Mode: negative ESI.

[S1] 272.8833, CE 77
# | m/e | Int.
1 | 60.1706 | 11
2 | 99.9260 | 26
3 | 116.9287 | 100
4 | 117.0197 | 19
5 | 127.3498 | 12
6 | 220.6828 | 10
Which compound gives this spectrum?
Likely inorganic or metal-containing ion. Eluted at 715 s.

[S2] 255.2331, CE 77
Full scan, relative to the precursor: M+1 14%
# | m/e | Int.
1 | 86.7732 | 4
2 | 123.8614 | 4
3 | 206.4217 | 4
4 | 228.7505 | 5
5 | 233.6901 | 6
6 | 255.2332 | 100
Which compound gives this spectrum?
Best ion formula, uncertain: C16H31O2-. A better scan would help confirm this. Eluted at 715 s.

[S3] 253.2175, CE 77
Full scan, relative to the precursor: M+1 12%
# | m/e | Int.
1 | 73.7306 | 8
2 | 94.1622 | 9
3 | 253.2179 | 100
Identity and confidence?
Ion formula C16H29O2-; adduct and structure open. A better scan would help confirm this. Eluted at 716 s.

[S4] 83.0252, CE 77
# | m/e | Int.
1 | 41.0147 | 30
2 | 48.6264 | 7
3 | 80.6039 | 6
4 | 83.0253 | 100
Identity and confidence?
Likely formula C3H4N2O ([M-H]-, ion C3H3N2O-). A better scan would help confirm this. Eluted at 716 s.
Structure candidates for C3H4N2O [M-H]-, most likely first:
N-cyanoacetamide, CC(=O)NC#N: 38%
not listed: 62%

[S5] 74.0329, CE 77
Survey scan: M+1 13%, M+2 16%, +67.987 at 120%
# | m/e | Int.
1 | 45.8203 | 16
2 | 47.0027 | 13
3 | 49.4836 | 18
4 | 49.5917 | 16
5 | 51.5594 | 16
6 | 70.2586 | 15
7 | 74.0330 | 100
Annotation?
Best ion formula, uncertain: C3H5O2-. What was isolated is the M+1 isotope of that ion. Eluted at 716 s.

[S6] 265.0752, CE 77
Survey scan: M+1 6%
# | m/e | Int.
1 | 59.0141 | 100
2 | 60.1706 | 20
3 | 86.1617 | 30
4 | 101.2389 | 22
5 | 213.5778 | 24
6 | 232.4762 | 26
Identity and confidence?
Ion formula C10H17O6S-; adduct and structure open. A better scan would help confirm this. Much of the strong signal is not assigned to this ion. Eluted at 717 s.

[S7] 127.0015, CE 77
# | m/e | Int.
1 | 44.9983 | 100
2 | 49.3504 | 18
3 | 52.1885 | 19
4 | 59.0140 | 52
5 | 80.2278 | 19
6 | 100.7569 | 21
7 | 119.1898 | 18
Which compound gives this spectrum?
Probably not a sample metabolite as such: salt cluster ion, C3H4O4Na-. Eluted at 717 s.

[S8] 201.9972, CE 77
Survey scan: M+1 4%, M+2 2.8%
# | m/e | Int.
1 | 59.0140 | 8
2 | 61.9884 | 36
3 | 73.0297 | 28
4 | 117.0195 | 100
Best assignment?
Formula: undetermined. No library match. Eluted at 718 s.

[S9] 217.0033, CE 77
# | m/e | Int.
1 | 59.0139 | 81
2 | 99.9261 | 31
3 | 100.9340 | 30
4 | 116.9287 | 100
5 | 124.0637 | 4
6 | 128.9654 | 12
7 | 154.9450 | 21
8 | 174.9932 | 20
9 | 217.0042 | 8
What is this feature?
Formula: undetermined. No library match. The spectrum may be mixed. Eluted at 718 s.

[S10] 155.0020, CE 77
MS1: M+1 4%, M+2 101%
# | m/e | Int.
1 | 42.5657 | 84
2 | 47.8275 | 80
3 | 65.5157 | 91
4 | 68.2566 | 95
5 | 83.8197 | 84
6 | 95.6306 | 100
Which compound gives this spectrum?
Best ion formula, uncertain: C3H7O5S-. A better scan would help confirm this. Much of the strong signal is not assigned to this ion. Eluted at 718 s.

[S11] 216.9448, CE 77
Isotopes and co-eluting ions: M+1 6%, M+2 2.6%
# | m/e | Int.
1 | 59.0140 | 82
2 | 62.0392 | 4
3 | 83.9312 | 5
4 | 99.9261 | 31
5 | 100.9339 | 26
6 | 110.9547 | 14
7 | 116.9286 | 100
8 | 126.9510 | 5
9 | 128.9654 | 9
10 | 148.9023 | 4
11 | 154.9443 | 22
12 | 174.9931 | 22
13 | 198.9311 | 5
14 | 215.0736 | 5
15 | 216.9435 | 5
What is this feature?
Likely inorganic or metal-containing ion. Eluted at 718 s.

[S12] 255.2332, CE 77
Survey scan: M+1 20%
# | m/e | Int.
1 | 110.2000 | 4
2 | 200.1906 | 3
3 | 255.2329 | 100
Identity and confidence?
Best ion formula, uncertain: C16H31O2-. A better scan would help confirm this. Eluted at 718 s.

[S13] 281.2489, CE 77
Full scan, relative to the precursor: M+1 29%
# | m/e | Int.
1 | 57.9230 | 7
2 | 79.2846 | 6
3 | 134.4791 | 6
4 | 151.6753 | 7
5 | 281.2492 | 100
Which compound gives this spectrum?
Ion formula C18H33O2-; adduct and structure open. A better scan would help confirm this. Eluted at 719 s.

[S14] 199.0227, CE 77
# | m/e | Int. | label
1 | 59.0142 | 30 | C2H3O2-
2 | 64.9558 | 37 | 
3 | 73.0296 | 38 | C3H5O2-
4 | 117.0196 | 100 | C4H5O4- loss of C2H3NaO2
5 | 155.0204 | 44 | 
What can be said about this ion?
Best ion formula, uncertain: C6H8NaO6-. Another ion of the same compound would help confirm this. Eluted at 719 s.

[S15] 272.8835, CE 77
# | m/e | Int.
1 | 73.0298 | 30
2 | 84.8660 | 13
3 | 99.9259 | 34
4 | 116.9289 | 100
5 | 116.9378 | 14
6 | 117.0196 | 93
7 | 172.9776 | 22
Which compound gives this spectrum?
Likely inorganic or metal-containing ion. The spectrum may be mixed. Eluted at 719 s.

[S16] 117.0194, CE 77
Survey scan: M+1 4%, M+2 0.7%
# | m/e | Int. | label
1 | 73.0296 | 100 | C3H5O2- loss of CO2
2 | 99.0090 | 10 | C4H3O3- loss of H2O
3 | 117.0196 | 41 | C4H5O4- precursor
What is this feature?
[M-H]- of C4H6O4; a weak lead is Succinic acid, O=C(O)CCC(=O)O or something close to it. Eluted at 719 s.
Structure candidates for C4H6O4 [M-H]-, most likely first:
Succinic acid, O=C(O)CCC(=O)O: 44%
not listed: 56%

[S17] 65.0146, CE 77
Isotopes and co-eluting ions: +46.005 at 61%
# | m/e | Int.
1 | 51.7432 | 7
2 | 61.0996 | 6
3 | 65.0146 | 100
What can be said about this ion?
Ion formula C3HN2-; adduct and structure open. A better scan would help confirm this. Eluted at 719 s.

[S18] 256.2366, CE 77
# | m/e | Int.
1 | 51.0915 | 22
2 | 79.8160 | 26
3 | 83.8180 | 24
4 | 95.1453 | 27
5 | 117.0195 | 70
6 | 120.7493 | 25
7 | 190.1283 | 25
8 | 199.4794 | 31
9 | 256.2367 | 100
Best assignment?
Best ion formula, uncertain: C16H31O2-. What was isolated is the M+1 isotope of that ion. Eluted at 719 s.

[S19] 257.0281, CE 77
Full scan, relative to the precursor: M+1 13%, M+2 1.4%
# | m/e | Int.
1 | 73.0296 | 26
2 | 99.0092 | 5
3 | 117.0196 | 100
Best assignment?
Formula: undetermined. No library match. Eluted at 720 s.

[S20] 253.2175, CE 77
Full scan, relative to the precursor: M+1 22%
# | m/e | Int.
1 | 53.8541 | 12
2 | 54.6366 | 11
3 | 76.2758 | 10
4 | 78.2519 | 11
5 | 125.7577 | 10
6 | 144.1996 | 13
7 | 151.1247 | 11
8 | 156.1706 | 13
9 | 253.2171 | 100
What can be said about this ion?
Ion formula C16H29O2-; adduct and structure open. A better scan would help confirm this. Eluted at 720 s.

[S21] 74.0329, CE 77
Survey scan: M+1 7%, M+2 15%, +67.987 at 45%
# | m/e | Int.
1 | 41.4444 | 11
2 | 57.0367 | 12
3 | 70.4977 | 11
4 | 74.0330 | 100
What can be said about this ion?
Ion formula C3H5O2-; adduct and structure open. What was isolated is the M+1 isotope of that ion. Eluted at 720 s.

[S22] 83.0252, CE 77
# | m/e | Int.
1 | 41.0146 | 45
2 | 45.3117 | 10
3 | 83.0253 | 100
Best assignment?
Likely formula C3H4N2O ([M-H]-, ion C3H3N2O-). A better scan would help confirm this. Eluted at 720 s.
Structure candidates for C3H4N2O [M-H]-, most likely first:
1,3-Dihydroimidazol-2-one, O=c1[nH]cc[nH]1: 26%
Cyanoacetamide, N#CCC(N)=O: 5%
not listed: 69%

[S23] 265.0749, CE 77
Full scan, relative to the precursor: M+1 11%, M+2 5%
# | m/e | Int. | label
1 | 53.6711 | 35 | 
2 | 59.0140 | 100 | C2H3O2-
3 | 62.6389 | 38 | 
4 | 176.7555 | 34 | 
5 | 191.0021 | 49 | C6H7O5S- loss of C4H10O
Identity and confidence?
Likely formula C10H18O6S ([M-H]-, ion C10H17O6S-). A better scan would help confirm this. Eluted at 720 s.

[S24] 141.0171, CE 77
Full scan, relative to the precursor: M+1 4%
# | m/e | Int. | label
1 | 59.0139 | 100 | C2H3O2- loss of C2H3NaO2
Which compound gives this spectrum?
Ion formula C4H6NaO4-; adduct and structure open. Another ion of the same compound would help confirm this. Eluted at 721 s.

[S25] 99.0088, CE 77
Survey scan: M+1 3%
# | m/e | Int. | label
1 | 55.0191 | 89 | C3H3O- loss of CO2
2 | 99.0090 | 100 | C4H3O3- precursor
Annotation?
Likely formula C4H4O3 ([M-H]-, ion C4H3O3-). A better scan would help confirm this. Eluted at 721 s.
Structure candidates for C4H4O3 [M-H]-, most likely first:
Succinic anhydride, O=C1CCC(=O)O1: 31%
not listed: 69%

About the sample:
Organism or sample type: Escherichia coli
Acquired on: Thermo Orbitrap Exploris 240
Preparation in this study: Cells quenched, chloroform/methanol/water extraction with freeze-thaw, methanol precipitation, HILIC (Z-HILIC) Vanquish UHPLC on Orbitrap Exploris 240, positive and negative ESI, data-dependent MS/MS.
Run details: material: bacterial cell pellet; time: 0 h; strain: clinical isolate; dose: 4x MIC
Study: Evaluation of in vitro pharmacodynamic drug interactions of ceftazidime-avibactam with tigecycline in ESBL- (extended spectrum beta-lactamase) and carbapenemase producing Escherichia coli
